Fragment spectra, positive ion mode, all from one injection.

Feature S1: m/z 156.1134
111.0917/1.00 [C6H11N2+ loss of CH3NO] | 156.1134/0.18 [C7H14N3O+ (precursor)] | 84.0809/0.14 [C5H10N+ loss of C2H4N2O] | 112.0759/0.06 [C6H10NO+ loss of CH4N2]
Result: Likely formula C7H13N3O ([M+H]+, ion C7H14N3O+). Likely class: Carboxylic acids and derivatives. Confidence 0.71. Observed at 718 s. CE 30.

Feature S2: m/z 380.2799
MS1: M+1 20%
102.1278/1.00 [C6H16N+] | 219.1410/0.04 | 80.9480/0.04 | 199.9975/0.03 | 146.9748/0.03 | 273.1945/0.03 | 101.9584/0.03 | 87.0710/0.02
Result: Best ion formula, uncertain: C22H38NO4+. Confidence 0.77. Observed at 719 s. CE 30.

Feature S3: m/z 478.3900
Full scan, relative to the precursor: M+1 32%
88.1122/1.00 [C5H14N+] | 214.0738/0.03
Result: Best ion formula, uncertain: C29H52NO4+. Likely class: Steroids and steroid derivatives. Confidence 0.80. Observed at 719 s. CE 30.

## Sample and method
Organism: Arabidopsis thaliana
Acquired on: Thermo Q Exactive HF hybrid Orbitrap
Material: plant tissue
Method: lipidomics, CSH C18, positive mode
Data set: Arabidopsis Nit1 knockout metabolomics
